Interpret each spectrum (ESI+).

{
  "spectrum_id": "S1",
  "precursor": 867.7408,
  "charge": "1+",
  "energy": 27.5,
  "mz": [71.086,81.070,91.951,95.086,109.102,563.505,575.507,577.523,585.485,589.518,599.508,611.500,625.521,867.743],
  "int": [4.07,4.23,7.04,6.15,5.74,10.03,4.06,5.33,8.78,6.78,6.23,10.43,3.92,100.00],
  "ann": ["C5H11+","C6H9+","","C7H11+","C8H13+","","","C37H69O4+","C36H66NaO4+","","C39H67O4+","C38H68NaO4+","C39H70NaO4+","C54H100NaO6+ (precursor)"]
}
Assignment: Ion C54H100NaO6+, likely [M+Na]+ of C54H100O6; structure open. Likely class: Glycerolipids. Confidence 0.87. Observed at 21.0 min.

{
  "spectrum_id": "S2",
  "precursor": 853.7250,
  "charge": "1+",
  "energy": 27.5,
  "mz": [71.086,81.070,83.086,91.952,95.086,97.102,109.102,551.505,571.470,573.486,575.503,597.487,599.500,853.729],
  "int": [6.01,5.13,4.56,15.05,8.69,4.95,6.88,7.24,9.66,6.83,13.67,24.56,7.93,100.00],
  "ann": ["C5H11+","C6H9+","C6H11+","","C7H11+","C7H13+","C8H13+","C35H67O4+","C37H63O4+","C37H65O4+","C37H67O4+","C39H65O4+","","C55H97O6+ (precursor)"]
}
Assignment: Best ion formula, uncertain: C55H97O6+. Observed at 21.0 min.

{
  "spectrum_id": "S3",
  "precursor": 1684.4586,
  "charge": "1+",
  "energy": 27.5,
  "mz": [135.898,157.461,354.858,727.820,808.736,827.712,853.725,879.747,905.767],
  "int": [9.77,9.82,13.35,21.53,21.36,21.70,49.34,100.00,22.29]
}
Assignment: The ion is C106H196NaO12+. This ion alone may not settle the call. Much of the strong signal is not assigned to this ion. Observed at 20.9 min.

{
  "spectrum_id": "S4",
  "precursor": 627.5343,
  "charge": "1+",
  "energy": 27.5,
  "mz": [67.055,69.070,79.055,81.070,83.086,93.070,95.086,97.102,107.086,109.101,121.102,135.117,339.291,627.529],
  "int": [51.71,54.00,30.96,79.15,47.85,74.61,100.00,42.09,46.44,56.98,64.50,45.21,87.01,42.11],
  "ann": ["C5H7+","C5H9+","C6H7+","C6H9+","C6H11+","C7H9+","C7H11+","C7H13+","C8H11+","C8H13+","C9H13+","C10H15+","C21H39O3+",""]
}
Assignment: Best ion formula, uncertain: C41H71O4+. Observed at 21.0 min.

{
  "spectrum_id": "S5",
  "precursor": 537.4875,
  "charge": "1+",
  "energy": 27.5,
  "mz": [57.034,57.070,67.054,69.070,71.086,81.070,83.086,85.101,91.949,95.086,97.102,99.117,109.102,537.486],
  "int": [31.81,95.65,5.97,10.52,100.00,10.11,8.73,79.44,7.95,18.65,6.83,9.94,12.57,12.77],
  "ann": ["C3H5O+","C4H9+","C5H7+","C5H9+","C5H11+","C6H9+","C6H11+","C6H13+","","C7H11+","C7H13+","C7H15+","C8H13+","C34H65O4+ (precursor)"]
}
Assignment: Best ion formula, uncertain: C34H65O4+. Observed at 21.0 min.

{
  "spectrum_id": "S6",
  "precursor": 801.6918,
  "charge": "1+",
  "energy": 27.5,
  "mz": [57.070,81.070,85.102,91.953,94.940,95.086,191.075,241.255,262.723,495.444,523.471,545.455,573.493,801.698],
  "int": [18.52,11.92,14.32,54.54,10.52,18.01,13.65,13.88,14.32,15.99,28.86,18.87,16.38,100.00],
  "ann": ["C4H9+","C6H9+","C6H13+","","","C7H11+","","C16H33O+","","","","C33H62NaO4+","","C49H94NaO6+ (precursor)"]
}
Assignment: The ion is C49H94NaO6+. A better scan would help confirm this. Confidence 0.96. Observed at 20.9 min.

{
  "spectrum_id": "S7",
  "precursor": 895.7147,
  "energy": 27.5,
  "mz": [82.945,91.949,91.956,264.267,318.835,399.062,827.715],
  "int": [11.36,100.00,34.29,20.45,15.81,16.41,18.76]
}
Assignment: Best ion formula, uncertain: C55H100KO6+. This ion alone may not settle the call. Much of the strong signal is not assigned to this ion. Observed at 20.9 min.

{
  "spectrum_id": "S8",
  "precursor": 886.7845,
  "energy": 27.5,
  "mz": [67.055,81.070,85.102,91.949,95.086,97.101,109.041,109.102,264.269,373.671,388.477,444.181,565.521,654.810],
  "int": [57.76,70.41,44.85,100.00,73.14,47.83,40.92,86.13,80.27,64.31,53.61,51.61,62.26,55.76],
  "ann": ["C5H7+","C6H9+","C6H13+","","C7H11+","C7H13+","","C8H13+","C18H34N+","","","","C36H69O4+",""]
}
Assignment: The ion is C56H104NO6+. Likely class: Glycerolipids. A better scan would help confirm this. Confidence 0.97. Observed at 20.9 min.

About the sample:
MS platform: Thermo Q Exactive Orbitrap
Sample metadata: run type: pooled QC; material: Blood (plasma); chromatography: Reversed phase; Thermo Acclaim C30 (150 x 2.1mm,3um)
Study: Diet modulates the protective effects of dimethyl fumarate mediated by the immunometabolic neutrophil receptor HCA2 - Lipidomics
